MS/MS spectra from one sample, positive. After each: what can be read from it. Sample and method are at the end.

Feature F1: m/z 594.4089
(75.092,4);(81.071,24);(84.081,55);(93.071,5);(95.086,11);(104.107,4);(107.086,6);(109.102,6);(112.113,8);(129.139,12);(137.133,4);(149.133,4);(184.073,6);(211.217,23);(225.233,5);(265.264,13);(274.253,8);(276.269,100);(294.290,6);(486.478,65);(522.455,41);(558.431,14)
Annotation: Fragments with one fitting formula: 129.139 C7H17N2+, 112.113 C7H14N+, 109.102 C8H13+, 107.086 C8H11+, 95.086 C7H11+, 84.081 C5H10N+, 81.071 C6H9+. Possible markers: 84.081 (lysine or pipecolate immonium). Elutes at 8.5 min.

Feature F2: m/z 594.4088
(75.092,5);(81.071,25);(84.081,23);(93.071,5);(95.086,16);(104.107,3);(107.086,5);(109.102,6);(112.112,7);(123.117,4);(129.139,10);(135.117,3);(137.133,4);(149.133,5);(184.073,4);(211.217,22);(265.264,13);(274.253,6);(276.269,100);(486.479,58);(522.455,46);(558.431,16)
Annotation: Fragments with one fitting formula: 149.133 C11H17+, 129.139 C7H17N2+, 112.112 C7H14N+, 109.102 C8H13+, 95.086 C7H11+, 84.081 C5H10N+, 81.071 C6H9+. Possible markers: 84.081 (lysine or pipecolate immonium). Elutes at 8.4 min.

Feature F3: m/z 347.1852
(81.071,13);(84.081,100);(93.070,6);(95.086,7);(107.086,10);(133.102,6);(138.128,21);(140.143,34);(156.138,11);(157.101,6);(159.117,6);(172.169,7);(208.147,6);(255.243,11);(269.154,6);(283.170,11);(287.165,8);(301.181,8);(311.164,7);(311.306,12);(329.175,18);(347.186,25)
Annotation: Neutral losses: H2O to 329.175, CH2O2 + H2O to 283.170. Fragments with one fitting formula: 159.117 C12H15+, 157.101 C12H13+, 156.138 C9H18NO+, 140.143 C9H18N+, 138.128 C9H16N+, 107.086 C8H11+, 95.086 C7H11+, 93.070 C7H9+, 84.081 C5H10N+, 81.071 C6H9+. Possible markers: 84.081 (lysine or pipecolate immonium). Elutes at 8.4 min.

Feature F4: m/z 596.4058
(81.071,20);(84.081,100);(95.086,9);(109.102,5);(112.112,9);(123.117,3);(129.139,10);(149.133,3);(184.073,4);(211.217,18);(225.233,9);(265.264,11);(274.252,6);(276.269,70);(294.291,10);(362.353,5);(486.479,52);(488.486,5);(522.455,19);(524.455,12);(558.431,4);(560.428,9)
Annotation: Fragments with one fitting formula: 129.139 C7H17N2+, 112.112 C7H14N+, 95.086 C7H11+, 84.081 C5H10N+, 81.071 C6H9+. Possible markers: 84.081 (lysine or pipecolate immonium). Elutes at 8.7 min.

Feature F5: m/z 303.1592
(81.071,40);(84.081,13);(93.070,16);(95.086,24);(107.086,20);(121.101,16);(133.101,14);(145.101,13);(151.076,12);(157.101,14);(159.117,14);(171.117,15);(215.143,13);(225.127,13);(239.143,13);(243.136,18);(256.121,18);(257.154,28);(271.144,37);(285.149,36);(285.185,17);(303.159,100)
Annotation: Neutral losses: H2O to 285.149, CH2O2 to 257.154, C5H8O4 to 171.117, C6H10O4 to 157.101. Fragments with one fitting formula: 171.117 C13H15+, 159.117 C12H15+, 157.101 C12H13+, 145.101 C11H13+, 107.086 C8H11+, 95.086 C7H11+, 93.070 C7H9+, 84.081 C5H10N+, 81.071 C6H9+. Possible markers: 84.081 (lysine or pipecolate immonium). Elutes at 8.5 min.

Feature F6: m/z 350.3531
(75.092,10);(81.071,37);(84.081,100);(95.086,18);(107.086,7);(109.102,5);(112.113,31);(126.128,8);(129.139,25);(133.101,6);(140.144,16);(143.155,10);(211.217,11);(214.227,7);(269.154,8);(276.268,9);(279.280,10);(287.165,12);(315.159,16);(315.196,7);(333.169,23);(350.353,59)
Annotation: Tentatively CC(C)=CCCC(C)=CCCC(C)=CCNCCCNCCCCN or a related isomer (C22H43N3, [M+H]+). (p = 0.50). Elutes at 8.5 min.
Fragment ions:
- 75.092 C3H11N2+
- 81.071 C6H9+
- 84.081 C5H10N+
- 95.086 C7H11+
- 107.086 C8H11+
- 109.102 C8H13+
- 112.113 C7H14N+
- 126.128 C8H16N+
- 129.139 C7H17N2+
- 140.144 C9H18N+
- 143.155 C8H19N2+
- 211.217 C13H27N2+
- 214.227 C12H28N3+
- 279.280 C18H35N2+
- 350.353 C22H44N3+ (precursor)

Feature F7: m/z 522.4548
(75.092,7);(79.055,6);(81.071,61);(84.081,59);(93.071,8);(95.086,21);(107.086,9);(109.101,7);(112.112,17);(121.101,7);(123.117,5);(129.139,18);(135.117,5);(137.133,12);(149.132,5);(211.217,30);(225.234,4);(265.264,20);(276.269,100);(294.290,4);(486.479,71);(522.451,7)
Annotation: Neutral losses: HCl to 486.479. Fragments with one fitting formula: 149.132 C11H17+, 137.133 C10H17+, 129.139 C7H17N2+, 123.117 C9H15+, 112.112 C7H14N+, 109.101 C8H13+, 107.086 C8H11+, 95.086 C7H11+, 93.071 C7H9+, 84.081 C5H10N+, 81.071 C6H9+, 79.055 C6H7+, 75.092 C3H11N2+. Possible markers: 84.081 (lysine or pipecolate immonium). Elutes at 8.5 min.

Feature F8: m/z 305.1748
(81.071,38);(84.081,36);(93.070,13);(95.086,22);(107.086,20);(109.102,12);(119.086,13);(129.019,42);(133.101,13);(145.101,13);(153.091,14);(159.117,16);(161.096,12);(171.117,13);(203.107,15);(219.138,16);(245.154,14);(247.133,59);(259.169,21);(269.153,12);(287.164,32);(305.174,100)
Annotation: Neutral losses: 2 H2O to 269.153, CH2O2 to 259.169, C2H4O2 to 245.154, C6H10O4 to 159.117. Fragments with one fitting formula: 171.117 C13H15+, 159.117 C12H15+, 145.101 C11H13+, 129.019 C5H5O4+, 119.086 C9H11+, 109.102 C8H13+, 107.086 C8H11+, 95.086 C7H11+, 93.070 C7H9+, 84.081 C5H10N+, 81.071 C6H9+. Possible markers: 84.081 (lysine or pipecolate immonium). Elutes at 8.5 min.

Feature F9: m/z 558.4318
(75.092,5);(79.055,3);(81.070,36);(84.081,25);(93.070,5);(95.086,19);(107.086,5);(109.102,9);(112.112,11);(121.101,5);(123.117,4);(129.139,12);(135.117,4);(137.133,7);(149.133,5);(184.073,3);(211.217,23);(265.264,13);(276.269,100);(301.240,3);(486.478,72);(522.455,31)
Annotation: Neutral losses: HCl to 522.455. Fragments with one fitting formula: 149.133 C11H17+, 137.133 C10H17+, 129.139 C7H17N2+, 112.112 C7H14N+, 109.102 C8H13+, 95.086 C7H11+, 84.081 C5H10N+, 81.070 C6H9+. Possible markers: 84.081 (lysine or pipecolate immonium). Elutes at 8.3 min.

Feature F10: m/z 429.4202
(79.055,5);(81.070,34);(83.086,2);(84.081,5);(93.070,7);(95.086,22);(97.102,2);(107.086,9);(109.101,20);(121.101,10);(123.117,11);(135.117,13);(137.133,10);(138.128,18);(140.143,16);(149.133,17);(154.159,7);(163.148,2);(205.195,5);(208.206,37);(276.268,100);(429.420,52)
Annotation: Tentatively CC(C)=CCNCCCCN(CC=C(C)C)CC1C(C)=CCC2C(C)(C)CCCC12C or a related isomer (C29H52N2, [M+H]+). (p = 0.51). Elutes at 8.4 min.
Fragment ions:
- 79.055 C6H7+
- 81.070 C6H9+
- 84.081 C5H10N+
- 93.070 C7H9+
- 95.086 C7H11+
- 107.086 C8H11+
- 109.101 C8H13+
- 123.117 C9H15+
- 135.117 C10H15+
- 137.133 C10H17+
- 138.128 C9H16N+
- 140.143 C9H18N+
- 149.133 C11H17+
- 154.159 C10H20N+
- 205.195 C15H25+
- 208.206 C14H26N+
- 276.268 C19H34N+
- 429.420 C29H53N2+ (precursor)
Candidates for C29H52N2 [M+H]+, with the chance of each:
- CC(C)=CCNCCCCN(CC=C(C)C)CC1C(C)=CCC2C(C)(C)CCCC12C: 0.19
- CC(C)=CCCC(C)=CCCC(C)=CCNCCCCNCC=C(C)CCC=C(C)C (in silico): 0.10
- none of these: 0.71

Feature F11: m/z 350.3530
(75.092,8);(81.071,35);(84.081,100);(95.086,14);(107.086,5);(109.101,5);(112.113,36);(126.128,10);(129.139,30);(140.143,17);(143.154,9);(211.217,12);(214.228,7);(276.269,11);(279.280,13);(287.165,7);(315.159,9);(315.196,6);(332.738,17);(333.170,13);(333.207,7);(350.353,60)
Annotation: Tentatively CC(C)=CCCC(C)=CCCC(C)=CCNCCCNCCCCN or a related isomer (C22H43N3, [M+H]+). (p = 0.50). Elutes at 8.7 min.
Fragment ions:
- 75.092 C3H11N2+
- 81.071 C6H9+
- 84.081 C5H10N+
- 95.086 C7H11+
- 107.086 C8H11+
- 109.101 C8H13+
- 112.113 C7H14N+
- 126.128 C8H16N+
- 129.139 C7H17N2+
- 140.143 C9H18N+
- 143.154 C8H19N2+
- 211.217 C13H27N2+
- 214.228 C12H28N3+
- 276.269 C19H34N+
- 279.280 C18H35N2+
- 350.353 C22H44N3+ (precursor)

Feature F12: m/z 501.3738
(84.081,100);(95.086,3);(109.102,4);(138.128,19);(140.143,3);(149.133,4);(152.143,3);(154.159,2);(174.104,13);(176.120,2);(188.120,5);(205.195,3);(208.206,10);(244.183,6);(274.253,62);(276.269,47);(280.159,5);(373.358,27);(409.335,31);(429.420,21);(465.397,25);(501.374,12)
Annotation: Fragments with one fitting formula: 138.128 C9H16N+, 84.081 C5H10N+. Possible markers: 84.081 (lysine or pipecolate immonium). Elutes at 8.3 min.

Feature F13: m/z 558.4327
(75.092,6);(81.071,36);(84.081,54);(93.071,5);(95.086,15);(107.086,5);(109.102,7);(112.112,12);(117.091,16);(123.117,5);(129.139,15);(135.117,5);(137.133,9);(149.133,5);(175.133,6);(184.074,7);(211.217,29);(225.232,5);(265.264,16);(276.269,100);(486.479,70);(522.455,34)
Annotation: Fragments with one fitting formula: 137.133 C10H17+, 135.117 C10H15+, 129.139 C7H17N2+, 117.091 C6H13O2+, 112.112 C7H14N+, 109.102 C8H13+, 107.086 C8H11+, 95.086 C7H11+, 84.081 C5H10N+, 81.071 C6H9+, 75.092 C3H11N2+. Possible markers: 84.081 (lysine or pipecolate immonium). Elutes at 8.4 min.

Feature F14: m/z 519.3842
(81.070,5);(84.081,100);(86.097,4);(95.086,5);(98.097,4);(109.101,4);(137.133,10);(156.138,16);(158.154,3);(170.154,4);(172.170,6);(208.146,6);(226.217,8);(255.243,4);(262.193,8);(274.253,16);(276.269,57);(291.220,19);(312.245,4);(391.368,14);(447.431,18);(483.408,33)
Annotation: Fragments with one fitting formula: 172.170 C10H22NO+, 156.138 C9H18NO+, 137.133 C10H17+, 95.086 C7H11+, 84.081 C5H10N+. Possible markers: 84.081 (lysine or pipecolate immonium). Elutes at 8.3 min.

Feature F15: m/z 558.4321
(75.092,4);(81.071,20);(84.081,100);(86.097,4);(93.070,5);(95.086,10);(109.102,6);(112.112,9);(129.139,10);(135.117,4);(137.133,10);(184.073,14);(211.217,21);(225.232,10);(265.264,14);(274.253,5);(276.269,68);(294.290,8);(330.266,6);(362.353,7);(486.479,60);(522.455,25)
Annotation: Fragments with one fitting formula: 137.133 C10H17+, 129.139 C7H17N2+, 112.112 C7H14N+, 109.102 C8H13+, 95.086 C7H11+, 84.081 C5H10N+, 81.071 C6H9+. Possible markers: 84.081 (lysine or pipecolate immonium). Elutes at 8.6 min.

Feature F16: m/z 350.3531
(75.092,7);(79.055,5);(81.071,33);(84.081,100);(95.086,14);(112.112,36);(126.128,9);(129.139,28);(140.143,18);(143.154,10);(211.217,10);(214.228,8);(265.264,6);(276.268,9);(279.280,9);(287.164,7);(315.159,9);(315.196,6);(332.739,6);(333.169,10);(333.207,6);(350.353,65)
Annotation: Tentatively CC(C)=CCCC(C)=CCCC(C)=CCNCCCNCCCCN or a related isomer (C22H43N3, [M+H]+). (p = 0.50). Elutes at 8.6 min.
Fragment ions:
- 75.092 C3H11N2+
- 79.055 C6H7+
- 81.071 C6H9+
- 84.081 C5H10N+
- 95.086 C7H11+
- 112.112 C7H14N+
- 126.128 C8H16N+
- 129.139 C7H17N2+
- 140.143 C9H18N+
- 143.154 C8H19N2+
- 211.217 C13H27N2+
- 214.228 C12H28N3+
- 265.264 C17H33N2+
- 279.280 C18H35N2+
- 350.353 C22H44N3+ (precursor)

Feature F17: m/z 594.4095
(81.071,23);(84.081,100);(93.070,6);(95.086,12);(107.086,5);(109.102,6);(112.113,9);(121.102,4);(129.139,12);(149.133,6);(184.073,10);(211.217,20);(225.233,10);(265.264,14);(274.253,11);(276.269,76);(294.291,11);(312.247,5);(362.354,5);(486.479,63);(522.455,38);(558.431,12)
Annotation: Fragments with one fitting formula: 149.133 C11H17+, 129.139 C7H17N2+, 112.113 C7H14N+, 109.102 C8H13+, 95.086 C7H11+, 93.070 C7H9+, 84.081 C5H10N+, 81.071 C6H9+. Possible markers: 84.081 (lysine or pipecolate immonium). Elutes at 8.6 min.

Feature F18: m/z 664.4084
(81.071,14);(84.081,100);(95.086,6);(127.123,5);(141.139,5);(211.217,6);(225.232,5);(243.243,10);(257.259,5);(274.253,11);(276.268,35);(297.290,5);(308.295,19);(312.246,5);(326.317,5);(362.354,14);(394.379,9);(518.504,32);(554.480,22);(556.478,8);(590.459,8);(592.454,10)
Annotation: Fragments with one fitting formula: 127.123 C7H15N2+, 95.086 C7H11+, 84.081 C5H10N+, 81.071 C6H9+. Possible markers: 84.081 (lysine or pipecolate immonium). Elutes at 8.3 min.

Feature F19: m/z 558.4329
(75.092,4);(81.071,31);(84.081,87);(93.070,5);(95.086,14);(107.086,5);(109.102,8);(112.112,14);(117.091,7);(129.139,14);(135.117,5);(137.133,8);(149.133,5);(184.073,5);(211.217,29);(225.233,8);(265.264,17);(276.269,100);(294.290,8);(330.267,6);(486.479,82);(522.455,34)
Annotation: Fragments with one fitting formula: 149.133 C11H17+, 137.133 C10H17+, 129.139 C7H17N2+, 117.091 C6H13O2+, 112.112 C7H14N+, 109.102 C8H13+, 107.086 C8H11+, 95.086 C7H11+, 93.070 C7H9+, 84.081 C5H10N+, 81.071 C6H9+. Possible markers: 84.081 (lysine or pipecolate immonium). Elutes at 8.5 min.

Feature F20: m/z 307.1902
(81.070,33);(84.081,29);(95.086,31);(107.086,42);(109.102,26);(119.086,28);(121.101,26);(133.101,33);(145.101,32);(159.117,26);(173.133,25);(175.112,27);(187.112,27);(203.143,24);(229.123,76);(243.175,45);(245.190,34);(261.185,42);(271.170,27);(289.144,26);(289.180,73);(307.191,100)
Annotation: Neutral losses: H2O to 289.180, 2 H2O to 271.170, CH2O2 to 261.185, CH2O2 + H2O to 243.175. Fragments with one fitting formula: 173.133 C13H17+, 159.117 C12H15+, 145.101 C11H13+, 119.086 C9H11+, 109.102 C8H13+, 107.086 C8H11+, 95.086 C7H11+, 84.081 C5H10N+, 81.070 C6H9+. Possible markers: 84.081 (lysine or pipecolate immonium). Elutes at 8.3 min.

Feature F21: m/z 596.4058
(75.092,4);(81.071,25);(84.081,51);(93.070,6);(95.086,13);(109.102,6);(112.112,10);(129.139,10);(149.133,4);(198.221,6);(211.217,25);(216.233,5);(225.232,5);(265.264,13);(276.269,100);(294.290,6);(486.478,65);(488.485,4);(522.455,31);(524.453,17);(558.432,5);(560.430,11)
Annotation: Neutral losses: HCl to 560.430. Fragments with one fitting formula: 129.139 C7H17N2+, 112.112 C7H14N+, 109.102 C8H13+, 95.086 C7H11+, 93.070 C7H9+, 84.081 C5H10N+, 81.071 C6H9+. Possible markers: 84.081 (lysine or pipecolate immonium). Elutes at 8.5 min.

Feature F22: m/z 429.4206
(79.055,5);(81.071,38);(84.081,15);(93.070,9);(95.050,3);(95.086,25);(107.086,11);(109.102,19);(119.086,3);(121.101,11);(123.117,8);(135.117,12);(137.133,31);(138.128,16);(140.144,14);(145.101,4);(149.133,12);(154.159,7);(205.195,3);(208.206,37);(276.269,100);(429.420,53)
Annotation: Tentatively CC(C)=CCNCCCCN(CC=C(C)C)CC1C(C)=CCC2C(C)(C)CCCC12C or a related isomer (C29H52N2, [M+H]+). (p = 0.51). Elutes at 8.6 min.
Fragment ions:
- 79.055 C6H7+
- 81.071 C6H9+
- 84.081 C5H10N+
- 93.070 C7H9+
- 95.086 C7H11+
- 107.086 C8H11+
- 109.102 C8H13+
- 123.117 C9H15+
- 135.117 C10H15+
- 137.133 C10H17+
- 138.128 C9H16N+
- 140.144 C9H18N+
- 149.133 C11H17+
- 154.159 C10H20N+
- 208.206 C14H26N+
- 276.269 C19H34N+
- 429.420 C29H53N2+ (precursor)
Candidates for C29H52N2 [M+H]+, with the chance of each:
- CC(C)=CCNCCCCN(CC=C(C)C)CC1C(C)=CCC2C(C)(C)CCCC12C: 0.19
- CC(C)=CCCC(C)=CCCC(C)=CCNCCCCNCC=C(C)CCC=C(C)C (in silico): 0.10
- none of these: 0.71

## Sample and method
Source given for the study: environmental samples
Mass spectrometer: Q Exactive
Preparation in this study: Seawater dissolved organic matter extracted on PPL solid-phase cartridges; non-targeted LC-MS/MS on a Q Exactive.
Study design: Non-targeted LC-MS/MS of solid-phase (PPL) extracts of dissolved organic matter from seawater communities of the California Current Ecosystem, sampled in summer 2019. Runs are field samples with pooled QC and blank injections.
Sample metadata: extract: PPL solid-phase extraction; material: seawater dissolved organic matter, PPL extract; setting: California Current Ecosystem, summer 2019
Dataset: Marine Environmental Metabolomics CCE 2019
